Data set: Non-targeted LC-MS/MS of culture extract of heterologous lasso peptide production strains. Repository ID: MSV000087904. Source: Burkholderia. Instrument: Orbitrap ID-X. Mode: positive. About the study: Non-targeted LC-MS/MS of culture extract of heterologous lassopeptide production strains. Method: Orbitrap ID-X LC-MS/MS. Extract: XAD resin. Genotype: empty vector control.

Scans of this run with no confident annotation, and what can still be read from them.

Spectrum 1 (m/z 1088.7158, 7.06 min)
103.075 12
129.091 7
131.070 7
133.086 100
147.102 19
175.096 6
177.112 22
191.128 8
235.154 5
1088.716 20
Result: Low-mass fragments fit 147.102 C7H15O3+, 131.070 C6H11O3+, 129.091 C7H13O2+, 103.075 C5H11O2+.

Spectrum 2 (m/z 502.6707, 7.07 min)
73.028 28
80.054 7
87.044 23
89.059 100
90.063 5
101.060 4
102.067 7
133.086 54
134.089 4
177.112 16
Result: Low-mass fragments fit 89.059 C4H9O2+, 87.044 C4H7O2+, 73.028 C3H5O2+. Often a marker: 89.059 (polyethylene glycol unit); isomers are possible.

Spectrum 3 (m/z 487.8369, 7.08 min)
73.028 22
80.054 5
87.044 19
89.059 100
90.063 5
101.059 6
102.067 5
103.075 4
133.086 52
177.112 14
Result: Low-mass fragments fit 101.059 C5H9O2+, 89.059 C4H9O2+, 87.044 C4H7O2+, 73.028 C3H5O2+. Often a marker: 89.059 (polyethylene glycol unit); isomers are possible.

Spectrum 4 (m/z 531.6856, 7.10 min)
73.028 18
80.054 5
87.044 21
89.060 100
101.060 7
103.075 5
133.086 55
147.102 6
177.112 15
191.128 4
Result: Low-mass fragments fit 147.102 C7H15O3+, 103.075 C5H11O2+, 101.060 C5H9O2+, 89.060 C4H9O2+, 87.044 C4H7O2+, 73.028 C3H5O2+. Often a marker: 89.060 (polyethylene glycol unit); isomers are possible.

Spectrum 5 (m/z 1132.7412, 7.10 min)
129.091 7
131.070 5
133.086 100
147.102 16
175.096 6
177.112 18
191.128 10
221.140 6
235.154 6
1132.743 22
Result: Low-mass fragments fit 147.102 C7H15O3+, 131.070 C6H11O3+, 129.091 C7H13O2+.

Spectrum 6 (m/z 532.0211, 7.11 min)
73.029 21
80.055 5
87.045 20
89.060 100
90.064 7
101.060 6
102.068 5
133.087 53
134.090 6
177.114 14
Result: Low-mass fragments fit 101.060 C5H9O2+, 89.060 C4H9O2+, 87.045 C4H7O2+, 73.029 C3H5O2+. Often a marker: 89.060 (polyethylene glycol unit); isomers are possible.

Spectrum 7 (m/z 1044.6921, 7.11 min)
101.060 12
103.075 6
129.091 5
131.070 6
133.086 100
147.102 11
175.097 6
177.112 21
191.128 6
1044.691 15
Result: Low-mass fragments fit 147.102 C7H15O3+, 131.070 C6H11O3+, 129.091 C7H13O2+, 103.075 C5H11O2+, 101.060 C5H9O2+.

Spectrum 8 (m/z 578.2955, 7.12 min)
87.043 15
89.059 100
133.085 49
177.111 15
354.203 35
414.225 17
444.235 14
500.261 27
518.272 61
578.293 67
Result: Ion C28H45NNaO10+, likely [M+Na]+ of C28H45NO10; structure open. This scan alone may not settle the call. Confidence 0.76.
Annotated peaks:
m/z 578.293 C28H45NNaO10+ (precursor)
m/z 518.272 C26H41NNaO8+ loss of C2H4O2
m/z 500.261 C26H39NNaO7+ loss of C2H6O3
m/z 444.235 C23H35NNaO6+
m/z 414.225 C22H33NNaO5+
m/z 354.203 C20H29NNaO3+
m/z 177.111 C8H17O4+
m/z 89.059 C4H9O2+
m/z 87.043 C4H7O2+

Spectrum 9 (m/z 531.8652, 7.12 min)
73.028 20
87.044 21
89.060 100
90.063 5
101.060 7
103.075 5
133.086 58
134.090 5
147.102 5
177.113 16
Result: Low-mass fragments fit 101.060 C5H9O2+, 89.060 C4H9O2+, 87.044 C4H7O2+, 73.028 C3H5O2+. Often a marker: 89.060 (polyethylene glycol unit); isomers are possible.

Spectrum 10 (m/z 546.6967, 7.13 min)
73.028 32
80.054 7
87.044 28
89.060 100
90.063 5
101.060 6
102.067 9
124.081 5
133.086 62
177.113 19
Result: Low-mass fragments fit 101.060 C5H9O2+, 89.060 C4H9O2+, 87.044 C4H7O2+, 73.028 C3H5O2+. Often a marker: 89.060 (polyethylene glycol unit); isomers are possible.

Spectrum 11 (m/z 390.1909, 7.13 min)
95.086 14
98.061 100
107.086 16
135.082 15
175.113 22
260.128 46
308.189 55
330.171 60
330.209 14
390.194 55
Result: Ion formula probably C21H28NO6+. Confidence 0.77.
Annotated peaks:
m/z 390.194 C21H28NO6+ (precursor)
m/z 330.171 C19H24NO4+ loss of C2H4O2
m/z 260.128 C15H18NO3+
m/z 107.086 C8H11+
m/z 98.061 C5H8NO+
m/z 95.086 C7H11+

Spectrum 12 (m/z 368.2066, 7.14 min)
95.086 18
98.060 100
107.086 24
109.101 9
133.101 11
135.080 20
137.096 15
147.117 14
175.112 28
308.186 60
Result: Ion C19H30NO6+, likely [M+H]+ of C19H29NO6; structure open. Confidence 0.78.
Candidates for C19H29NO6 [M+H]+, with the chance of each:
CC(=O)OC(C)C=CC(=O)NC1CC(C)C(CC=C(C)C(=O)O)OC1C (in silico): 14%
none of these: 86%
Annotated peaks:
m/z 308.186 C17H26NO4+ loss of C2H4O2
m/z 175.112 C12H15O+
m/z 147.117 C11H15+
m/z 137.096 C9H13O+
m/z 135.080 C9H11O+
m/z 109.101 C8H13+
m/z 107.086 C8H11+
m/z 98.060 C5H8NO+
m/z 95.086 C7H11+

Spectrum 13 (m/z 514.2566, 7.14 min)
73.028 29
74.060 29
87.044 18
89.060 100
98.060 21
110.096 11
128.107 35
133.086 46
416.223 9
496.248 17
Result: Ranked ion formulas (unconfirmed): C25H41NO8P+ (score 0.88, explains 91%). If C25H41NO8P+: fragments: 128.107 C7H14NO+, 110.096 C7H12N+, 98.060 C5H8NO+, 89.060 C4H9O2+, 87.044 C4H7O2+, 74.060 C3H8NO+, 73.028 C3H5O2+.

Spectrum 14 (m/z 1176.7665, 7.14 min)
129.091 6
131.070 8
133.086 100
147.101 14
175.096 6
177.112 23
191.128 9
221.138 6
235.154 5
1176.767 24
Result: Low-mass fragments fit 147.101 C7H15O3+, 131.070 C6H11O3+, 129.091 C7H13O2+.

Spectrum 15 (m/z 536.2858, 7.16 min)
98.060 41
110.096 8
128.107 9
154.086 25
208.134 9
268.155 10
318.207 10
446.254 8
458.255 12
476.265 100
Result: [M+H]+ of C28H41NO9; a weak lead is Thailanstatin A, CC(=O)OC(C)C=CC(=O)NC1CC(C)C(CC=C(C)C=CC2OC(CC(=O)O)CC3(CO3)C2O)OC1C or something close to it. Confidence 0.51.
Candidates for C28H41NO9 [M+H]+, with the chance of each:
Thailanstatin A, CC(=O)OC(C)C=CC(=O)NC1CC(C)C(CC=C(C)C=CC2OC(CC(=O)O)CC3(CO3)C2O)OC1C: 35%
none of these: 65%
Annotated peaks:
m/z 476.265 C26H38NO7+ loss of C2H4O2
m/z 458.255 C26H36NO6+ loss of C2H6O3
m/z 446.254 C25H36NO6+ loss of C3H6O3
m/z 318.207 C19H28NO3+
m/z 268.155 C14H22NO4+
m/z 208.134 C12H18NO2+
m/z 154.086 C8H12NO2+
m/z 128.107 C7H14NO+
m/z 110.096 C7H12N+
m/z 98.060 C5H8NO+
